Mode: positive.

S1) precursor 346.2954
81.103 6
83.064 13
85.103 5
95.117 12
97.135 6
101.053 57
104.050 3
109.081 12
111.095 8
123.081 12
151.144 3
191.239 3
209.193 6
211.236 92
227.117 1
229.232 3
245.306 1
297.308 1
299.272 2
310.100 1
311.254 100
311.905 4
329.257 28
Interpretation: Tentative composition C19H40NO4+. This scan alone may not settle the call. Much of the strong signal is not assigned to this ion. It comes off at 10.1 min.

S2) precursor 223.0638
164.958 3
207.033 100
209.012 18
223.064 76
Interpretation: Reads as siloxane background ion. It comes off at 10.2 min.

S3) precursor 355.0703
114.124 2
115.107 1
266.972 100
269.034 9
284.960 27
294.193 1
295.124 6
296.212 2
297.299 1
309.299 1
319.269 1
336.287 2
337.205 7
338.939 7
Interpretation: Reads as inorganic or metal-containing ion. It comes off at 10.2 min.

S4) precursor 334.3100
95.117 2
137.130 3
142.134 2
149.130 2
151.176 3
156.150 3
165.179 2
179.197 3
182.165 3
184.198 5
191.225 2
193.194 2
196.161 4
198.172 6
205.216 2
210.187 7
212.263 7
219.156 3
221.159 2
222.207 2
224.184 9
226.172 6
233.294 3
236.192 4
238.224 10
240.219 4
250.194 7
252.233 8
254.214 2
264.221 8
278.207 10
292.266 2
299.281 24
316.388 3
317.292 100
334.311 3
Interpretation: Composition C22H40NO+; not identified further. This scan alone may not settle the call. Much of the strong signal is not assigned to this ion. It comes off at 10.4 min.

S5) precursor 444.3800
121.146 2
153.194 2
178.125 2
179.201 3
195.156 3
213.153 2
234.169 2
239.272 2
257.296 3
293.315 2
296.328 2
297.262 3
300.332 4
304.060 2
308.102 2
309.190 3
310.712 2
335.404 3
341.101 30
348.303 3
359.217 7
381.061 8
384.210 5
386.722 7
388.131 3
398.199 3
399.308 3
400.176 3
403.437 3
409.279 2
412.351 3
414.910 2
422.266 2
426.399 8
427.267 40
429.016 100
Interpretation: Reads as siloxane background ion. This scan alone may not settle the call. It comes off at 10.2 min.

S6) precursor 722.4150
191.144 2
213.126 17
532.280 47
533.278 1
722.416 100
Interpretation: [M+Na]+ of C42H57N3O6; best candidate, uncertain: Antioxidant TH-1790, Cc1cc(C(C)(C)C)c(O)c(C)c1Cn1c(=O)n(Cc2c(C)cc(C(C)(C)C)c(O)c2C)c(=O)n(Cc2c(C)cc(C(C)(C)C)c(O)c2C)c1=O. It comes off at 10.6 min.
Assigned peaks: 191.144 C13H19O+; 213.126 C13H18NaO+; 722.416 precursor
Possible structures for C42H57N3O6 [M+Na]+ (probability): Antioxidant TH-1790, Cc1cc(C(C)(C)C)c(O)c(C)c1Cn1c(=O)n(Cc2c(C)cc(C(C)(C)C)c(O)c2C)c(=O)n(Cc2c(C)cc(C(C)(C)C)c(O)c2C)c1=O, p=57%; CCc1cc(Cn2c(=O)n(Cc3cc(CC)c(O)c(C(C)(C)C)c3)c(=O)n(Cc3cc(CC)c(O)c(C(C)(C)C)c3)c2=O)cc(C(C)(C)C)c1O, p=4%; CC(C)c1cc(Cn2c(=O)n(Cc3cc(C(C)C)c(O)c(C(C)C)c3)c(=O)n(Cc3cc(C(C)C)c(O)c(C(C)C)c3)c2=O)cc(C(C)C)c1O, p=4%; something else, p=35%

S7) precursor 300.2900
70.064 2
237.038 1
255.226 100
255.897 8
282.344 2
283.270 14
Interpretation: Composition C18H38NO2+; not identified further. Much of the strong signal is not assigned to this ion. It comes off at 10.0 min.

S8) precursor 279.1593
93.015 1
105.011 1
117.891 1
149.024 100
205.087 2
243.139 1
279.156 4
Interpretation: [M+H]+ of C16H22O4; a weak lead is Dibutyl phthalate, CCCCOC(=O)c1ccccc1C(=O)OCCCC or something close to it. It comes off at 10.3 min.
Assigned peaks: 149.024 C8H5O3+
Possible structures for C16H22O4 [M+H]+ (probability): Dibutyl phthalate, CCCCOC(=O)c1ccccc1C(=O)OCCCC, p=52%; Octyl hydrogen phthalate, CCCCCCCCOC(=O)c1ccccc1C(=O)O, p=5%; Diisobutyl phthalate, CC(C)COC(=O)c1ccccc1C(=O)OCC(C)C, p=4%; something else, p=39%

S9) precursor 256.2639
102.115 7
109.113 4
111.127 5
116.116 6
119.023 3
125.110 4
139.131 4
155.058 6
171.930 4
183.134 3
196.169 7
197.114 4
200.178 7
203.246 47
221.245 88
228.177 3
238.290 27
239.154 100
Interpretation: Tentative composition C16H34NO+. This scan alone may not settle the call. It comes off at 10.1 min.

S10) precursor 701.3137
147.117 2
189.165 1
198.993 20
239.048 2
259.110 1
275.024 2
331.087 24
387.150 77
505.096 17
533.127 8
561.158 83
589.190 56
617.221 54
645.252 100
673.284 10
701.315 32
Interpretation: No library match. Formula candidates: C42H42FN4O5+ 0.45. Precursor loses C2H4 to 673.284, C4H8 to 645.252. It comes off at 10.5 min.

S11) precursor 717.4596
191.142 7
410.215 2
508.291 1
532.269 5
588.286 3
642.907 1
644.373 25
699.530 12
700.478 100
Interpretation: Tentative composition C42H61N4O6+. This scan alone may not settle the call. Much of the strong signal is not assigned to this ion. It comes off at 10.6 min.

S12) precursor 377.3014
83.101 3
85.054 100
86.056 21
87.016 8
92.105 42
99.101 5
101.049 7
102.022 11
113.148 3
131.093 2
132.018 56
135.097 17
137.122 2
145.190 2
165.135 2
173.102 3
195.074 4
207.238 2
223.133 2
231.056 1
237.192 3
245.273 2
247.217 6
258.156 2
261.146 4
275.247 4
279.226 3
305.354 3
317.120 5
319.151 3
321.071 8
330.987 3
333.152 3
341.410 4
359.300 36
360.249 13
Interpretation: Tentative composition C22H42NaO3+. This ion alone may not settle the call. Much of the strong signal is not assigned to this ion. It comes off at 10.3 min.

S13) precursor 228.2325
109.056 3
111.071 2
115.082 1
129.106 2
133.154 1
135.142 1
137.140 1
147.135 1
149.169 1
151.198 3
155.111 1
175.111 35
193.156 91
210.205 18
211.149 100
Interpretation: Composition C14H30NO+; not identified further. This scan alone may not settle the call. Much of the strong signal is not assigned to this ion. It comes off at 10.2 min.

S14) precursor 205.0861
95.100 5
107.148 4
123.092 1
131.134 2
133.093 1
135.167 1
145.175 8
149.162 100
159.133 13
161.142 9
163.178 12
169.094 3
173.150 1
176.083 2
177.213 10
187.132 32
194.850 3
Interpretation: Tentative composition C12H13O3+. This scan alone may not settle the call. Much of the strong signal is not assigned to this ion. It comes off at 10.3 min.

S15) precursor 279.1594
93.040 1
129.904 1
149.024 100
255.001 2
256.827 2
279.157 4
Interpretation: Likely formula C16H22O4 ([M+H]+, ion C16H23O4+). It comes off at 10.0 min.
Assigned peaks: 149.024 C8H5O3+; 279.157 precursor
Possible structures for C16H22O4 [M+H]+ (probability): Octyl hydrogen phthalate, CCCCCCCCOC(=O)c1ccccc1C(=O)O, p=32%; Diisobutyl phthalate, CC(C)COC(=O)c1ccccc1C(=O)OCC(C)C, p=5%; Dibutyl phthalate, CCCCOC(=O)c1ccccc1C(=O)OCCCC, p=5%; something else, p=58%

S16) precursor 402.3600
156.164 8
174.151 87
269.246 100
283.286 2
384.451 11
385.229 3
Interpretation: Composition C23H48NO4+; not identified further. This scan alone may not settle the call. It comes off at 10.4 min.
Assigned peaks: 269.246 C17H33O2+

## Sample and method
Organism or sample type: Homo sapiens
Mass spectrometer: LTQ Velos ETD
Run details: material: cerebrospinal fluid; clinical group: reference population, no known metabolic disease; method: LC-MS/MS lipidomics, positive mode
Dataset: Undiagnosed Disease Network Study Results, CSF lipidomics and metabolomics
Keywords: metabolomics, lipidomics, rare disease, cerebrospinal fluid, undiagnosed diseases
